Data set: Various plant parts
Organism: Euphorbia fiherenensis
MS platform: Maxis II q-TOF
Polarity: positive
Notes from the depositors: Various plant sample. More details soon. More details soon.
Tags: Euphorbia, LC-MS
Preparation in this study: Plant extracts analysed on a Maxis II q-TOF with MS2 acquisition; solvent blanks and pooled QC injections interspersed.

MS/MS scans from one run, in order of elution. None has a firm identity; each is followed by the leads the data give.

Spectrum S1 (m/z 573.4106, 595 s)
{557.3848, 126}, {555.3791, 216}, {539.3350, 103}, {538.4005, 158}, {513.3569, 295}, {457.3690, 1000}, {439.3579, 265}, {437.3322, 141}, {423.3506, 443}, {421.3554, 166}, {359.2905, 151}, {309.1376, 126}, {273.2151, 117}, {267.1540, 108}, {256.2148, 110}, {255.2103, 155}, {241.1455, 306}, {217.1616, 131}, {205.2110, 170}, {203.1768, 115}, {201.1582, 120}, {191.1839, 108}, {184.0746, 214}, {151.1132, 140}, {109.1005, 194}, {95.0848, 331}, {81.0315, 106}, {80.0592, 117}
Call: The ion is C30H57N2O8+. This ion alone may not settle the call.

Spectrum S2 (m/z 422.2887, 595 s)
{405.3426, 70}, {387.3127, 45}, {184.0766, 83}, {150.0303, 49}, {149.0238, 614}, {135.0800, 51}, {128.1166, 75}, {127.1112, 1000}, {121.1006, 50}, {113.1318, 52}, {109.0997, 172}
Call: Fragments: 149.0238 C8H5O3+, 127.1112 C8H15O+. Tentative composition C24H40NO5+.

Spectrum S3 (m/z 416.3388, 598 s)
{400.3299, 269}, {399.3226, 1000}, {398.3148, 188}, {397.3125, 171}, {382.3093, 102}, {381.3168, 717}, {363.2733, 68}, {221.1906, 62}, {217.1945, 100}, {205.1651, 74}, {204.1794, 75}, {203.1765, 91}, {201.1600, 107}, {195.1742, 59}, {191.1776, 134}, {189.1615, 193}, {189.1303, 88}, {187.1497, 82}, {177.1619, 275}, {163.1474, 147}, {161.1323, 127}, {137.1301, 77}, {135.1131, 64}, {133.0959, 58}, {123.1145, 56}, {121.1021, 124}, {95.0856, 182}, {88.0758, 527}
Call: Fragments with one fitting formula: 88.0758 C4H10NO+.

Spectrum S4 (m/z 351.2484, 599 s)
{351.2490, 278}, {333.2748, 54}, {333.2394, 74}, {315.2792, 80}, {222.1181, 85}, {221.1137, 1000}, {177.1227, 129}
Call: Tentative formulas, best first: C16H35N2O6+ (score 0.21, explains 59%).

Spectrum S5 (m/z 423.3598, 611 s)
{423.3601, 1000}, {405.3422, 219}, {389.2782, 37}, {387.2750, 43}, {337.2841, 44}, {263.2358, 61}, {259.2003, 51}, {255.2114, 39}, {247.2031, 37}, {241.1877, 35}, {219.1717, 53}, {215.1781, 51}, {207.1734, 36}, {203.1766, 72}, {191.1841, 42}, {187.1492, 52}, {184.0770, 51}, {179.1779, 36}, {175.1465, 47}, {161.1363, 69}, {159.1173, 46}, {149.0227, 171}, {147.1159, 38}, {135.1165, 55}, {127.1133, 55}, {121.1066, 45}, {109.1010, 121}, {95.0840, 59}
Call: Tentative composition C30H47O+. This ion alone may not settle the call.

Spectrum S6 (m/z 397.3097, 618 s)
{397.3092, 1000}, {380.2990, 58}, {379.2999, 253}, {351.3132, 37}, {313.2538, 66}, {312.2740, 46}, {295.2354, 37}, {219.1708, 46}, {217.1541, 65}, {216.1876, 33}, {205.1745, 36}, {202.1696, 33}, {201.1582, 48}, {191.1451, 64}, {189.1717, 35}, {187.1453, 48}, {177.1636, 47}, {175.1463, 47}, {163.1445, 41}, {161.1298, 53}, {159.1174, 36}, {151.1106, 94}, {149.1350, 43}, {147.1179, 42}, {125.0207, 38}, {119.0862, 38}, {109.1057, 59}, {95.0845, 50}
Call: Neutral losses: H2O to 379.2999. Tentative composition C27H41O2+.

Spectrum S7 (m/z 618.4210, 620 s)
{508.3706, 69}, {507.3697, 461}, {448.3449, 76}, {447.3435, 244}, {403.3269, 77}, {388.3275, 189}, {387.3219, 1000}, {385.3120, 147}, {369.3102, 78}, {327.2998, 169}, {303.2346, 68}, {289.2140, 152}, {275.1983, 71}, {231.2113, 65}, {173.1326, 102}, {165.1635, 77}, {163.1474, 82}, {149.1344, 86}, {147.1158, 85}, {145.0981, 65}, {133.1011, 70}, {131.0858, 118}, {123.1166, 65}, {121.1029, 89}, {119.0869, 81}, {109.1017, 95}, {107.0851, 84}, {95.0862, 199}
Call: Fragments with one fitting formula: 109.1017 C8H13+, 95.0862 C7H11+.

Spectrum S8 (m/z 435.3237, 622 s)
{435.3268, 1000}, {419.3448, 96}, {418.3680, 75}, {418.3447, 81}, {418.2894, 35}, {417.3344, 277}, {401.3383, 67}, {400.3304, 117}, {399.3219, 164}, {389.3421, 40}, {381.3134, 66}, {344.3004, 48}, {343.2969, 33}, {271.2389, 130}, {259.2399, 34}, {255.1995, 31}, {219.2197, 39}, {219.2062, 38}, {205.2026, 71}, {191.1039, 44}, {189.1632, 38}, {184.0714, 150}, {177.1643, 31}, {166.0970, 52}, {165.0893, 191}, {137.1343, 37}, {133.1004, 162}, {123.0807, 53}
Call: Neutral losses: H2S to 401.3383.

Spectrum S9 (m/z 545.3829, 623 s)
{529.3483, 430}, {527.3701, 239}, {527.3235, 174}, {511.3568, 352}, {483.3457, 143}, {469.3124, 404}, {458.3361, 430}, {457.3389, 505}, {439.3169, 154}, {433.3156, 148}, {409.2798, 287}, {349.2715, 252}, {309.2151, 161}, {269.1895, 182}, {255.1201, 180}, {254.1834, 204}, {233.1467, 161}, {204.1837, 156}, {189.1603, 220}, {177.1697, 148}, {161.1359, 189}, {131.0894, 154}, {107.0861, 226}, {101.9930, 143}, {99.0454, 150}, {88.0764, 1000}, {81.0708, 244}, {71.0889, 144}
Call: Neutral losses: H2O to 527.3701. Fragments with one fitting formula: 107.0861 C8H11+, 99.0454 C5H7O2+, 88.0764 C4H10NO+, 81.0708 C6H9+.

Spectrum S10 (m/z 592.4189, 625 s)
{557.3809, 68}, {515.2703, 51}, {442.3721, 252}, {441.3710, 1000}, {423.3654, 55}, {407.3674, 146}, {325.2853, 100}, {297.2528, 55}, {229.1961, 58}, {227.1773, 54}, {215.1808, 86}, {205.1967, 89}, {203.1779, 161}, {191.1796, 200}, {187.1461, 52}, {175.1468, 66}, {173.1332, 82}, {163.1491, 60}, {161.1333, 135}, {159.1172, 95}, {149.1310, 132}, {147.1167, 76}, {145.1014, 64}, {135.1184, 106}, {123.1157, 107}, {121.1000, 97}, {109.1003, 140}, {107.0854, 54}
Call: Assigned ions: 441.3710 C30H49O2+, 407.3674 C30H47+, 325.2853 C24H37+, 109.1003 C8H13+. C34H58NO7+; most likely C34H54O7 as [M+NH4]+. No structure assigned.

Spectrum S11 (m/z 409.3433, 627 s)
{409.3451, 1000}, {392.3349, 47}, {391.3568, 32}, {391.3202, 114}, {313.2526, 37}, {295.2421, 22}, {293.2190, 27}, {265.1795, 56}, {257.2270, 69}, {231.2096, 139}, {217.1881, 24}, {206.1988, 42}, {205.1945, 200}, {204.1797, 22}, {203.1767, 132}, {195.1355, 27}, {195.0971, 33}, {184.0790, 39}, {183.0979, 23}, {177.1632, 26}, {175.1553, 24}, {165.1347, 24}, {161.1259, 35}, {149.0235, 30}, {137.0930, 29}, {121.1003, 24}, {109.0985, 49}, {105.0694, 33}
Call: The ion is C29H45O+. A better scan would help confirm this.

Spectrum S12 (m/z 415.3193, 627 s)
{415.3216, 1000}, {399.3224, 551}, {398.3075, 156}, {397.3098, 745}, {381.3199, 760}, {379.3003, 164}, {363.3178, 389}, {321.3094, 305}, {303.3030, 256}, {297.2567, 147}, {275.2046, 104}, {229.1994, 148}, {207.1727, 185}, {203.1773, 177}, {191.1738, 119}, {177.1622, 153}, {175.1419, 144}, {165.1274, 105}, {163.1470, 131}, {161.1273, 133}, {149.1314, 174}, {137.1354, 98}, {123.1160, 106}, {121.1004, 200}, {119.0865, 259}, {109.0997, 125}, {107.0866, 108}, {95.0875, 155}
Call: Neutral losses: H2O to 397.3098, 2 H2O to 379.3003. Fragments: 397.3098 C27H41O2+, 303.3030 C22H39+, 119.0865 C9H11+. Tentative composition C27H43O3+.

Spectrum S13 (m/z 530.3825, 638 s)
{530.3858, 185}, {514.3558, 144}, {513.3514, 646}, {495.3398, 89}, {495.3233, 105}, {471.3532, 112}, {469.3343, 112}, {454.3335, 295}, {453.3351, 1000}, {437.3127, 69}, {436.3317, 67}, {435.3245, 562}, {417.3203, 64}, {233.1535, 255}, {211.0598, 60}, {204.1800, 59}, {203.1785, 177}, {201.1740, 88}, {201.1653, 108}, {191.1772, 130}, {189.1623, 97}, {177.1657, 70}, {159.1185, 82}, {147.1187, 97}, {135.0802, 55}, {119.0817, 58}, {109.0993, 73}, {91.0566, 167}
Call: Neutral losses: NH3 to 513.3514. Peaks explained: 513.3514 C32H49O5+, 453.3351 C30H45O3+. Tentative composition C32H52NO5+.

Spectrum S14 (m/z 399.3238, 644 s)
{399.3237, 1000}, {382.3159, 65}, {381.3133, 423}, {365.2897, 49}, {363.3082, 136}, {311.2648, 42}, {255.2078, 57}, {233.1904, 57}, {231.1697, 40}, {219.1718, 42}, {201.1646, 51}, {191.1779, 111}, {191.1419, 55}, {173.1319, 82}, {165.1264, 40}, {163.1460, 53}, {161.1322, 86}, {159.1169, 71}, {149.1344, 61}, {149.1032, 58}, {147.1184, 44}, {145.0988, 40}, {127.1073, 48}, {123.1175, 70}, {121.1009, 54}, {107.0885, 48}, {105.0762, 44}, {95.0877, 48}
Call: Neutral losses: H2O to 381.3133. Assigned ions: 381.3133 C27H41O+, 363.3082 C27H39+, 173.1319 C13H17+. Tentative composition C27H43O2+. Likely class: Steroids and steroid derivatives.
Ranked candidates: Secalciferol, C=C1CCC(O)CC1=CC=C1CCCC2(C)C1CCC2C(C)CCC(O)C(C)(C)O as [M+H-H2O]+ 0.23 | Tacalcitol, C=C1C(=CC=C2CCCC3(C)C2CCC3C(C)CCC(O)C(C)C)CC(O)CC1O as [M+H-H2O]+ 0.08 | CC1(C)CCC23CCC4(C)C(CCC5C6(C)CCC(=O)C6CCC54C)C2C1OC3 as [M+H]+ 0.06 | 9,10-seco-5,7,10(19),22-cholestatetraene-1,3-diol, C=C1C(=CC=C2CCCC3(C)C2CCC3C(C)C=CCC(C)C)CC(O)CC1O as [M+H]+ 0.05 | not listed 0.58

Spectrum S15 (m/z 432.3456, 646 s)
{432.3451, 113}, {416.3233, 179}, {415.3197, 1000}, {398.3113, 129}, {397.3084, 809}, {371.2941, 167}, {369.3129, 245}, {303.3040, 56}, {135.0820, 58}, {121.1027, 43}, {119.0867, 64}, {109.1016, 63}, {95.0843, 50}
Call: Neutral losses: NH3 to 415.3197, H2O + NH3 to 397.3084. C27H46NO3+; most likely C27H42O3 as [M+NH4]+. No structure assigned. A better scan would help confirm this.

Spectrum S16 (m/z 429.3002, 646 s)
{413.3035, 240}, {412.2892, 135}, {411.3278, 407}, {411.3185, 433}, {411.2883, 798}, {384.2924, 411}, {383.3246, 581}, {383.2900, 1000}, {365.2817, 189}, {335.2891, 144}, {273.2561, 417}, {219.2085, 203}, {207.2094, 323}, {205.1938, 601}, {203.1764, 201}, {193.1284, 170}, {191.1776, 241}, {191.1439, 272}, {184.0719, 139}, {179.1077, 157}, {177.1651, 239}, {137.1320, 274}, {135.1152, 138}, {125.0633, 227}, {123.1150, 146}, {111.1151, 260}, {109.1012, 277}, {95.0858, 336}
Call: Neutral losses: H2O to 411.2883, CH2O2 + H2O to 365.2817. Assigned ions: 411.2883 C27H39O3+, 383.2900 C26H39O2+, 273.2561 C20H33+, 207.2094 C15H27+, 205.1938 C15H25+, 95.0858 C7H11+. C27H41O4+; most likely C27H40O4 as [M+H]+. No structure assigned.

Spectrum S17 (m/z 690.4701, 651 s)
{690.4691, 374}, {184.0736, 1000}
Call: Tentatively the lipid PS 30:0 (C36H70NO10P, [M+H-H2O]+).

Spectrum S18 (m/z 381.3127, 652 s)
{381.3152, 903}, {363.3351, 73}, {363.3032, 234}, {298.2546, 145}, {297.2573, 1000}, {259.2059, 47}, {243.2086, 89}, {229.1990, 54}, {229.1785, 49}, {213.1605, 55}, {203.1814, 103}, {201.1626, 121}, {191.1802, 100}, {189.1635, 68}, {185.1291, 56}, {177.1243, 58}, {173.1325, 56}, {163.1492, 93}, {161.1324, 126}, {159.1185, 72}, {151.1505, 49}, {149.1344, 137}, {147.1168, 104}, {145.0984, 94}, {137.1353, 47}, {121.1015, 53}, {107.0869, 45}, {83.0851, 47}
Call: Neutral losses: H2O to 363.3032. Peaks explained: 363.3032 C27H39+, 297.2573 C22H33+, 201.1626 C15H21+, 147.1168 C11H15+. Tentative composition C27H41O+.

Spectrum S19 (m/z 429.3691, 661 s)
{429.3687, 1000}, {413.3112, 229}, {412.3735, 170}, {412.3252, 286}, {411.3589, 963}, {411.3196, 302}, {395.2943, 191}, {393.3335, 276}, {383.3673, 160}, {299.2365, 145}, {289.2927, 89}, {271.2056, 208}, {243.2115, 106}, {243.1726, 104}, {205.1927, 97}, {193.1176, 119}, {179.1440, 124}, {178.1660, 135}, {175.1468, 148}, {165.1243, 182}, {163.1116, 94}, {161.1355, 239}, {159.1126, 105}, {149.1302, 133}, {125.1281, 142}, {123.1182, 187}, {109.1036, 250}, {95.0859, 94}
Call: Neutral losses: H2O to 411.3589. Fragment formulas: 411.3589 C29H47O+, 271.2056 C19H27O+. Tentative composition C29H49O2+.
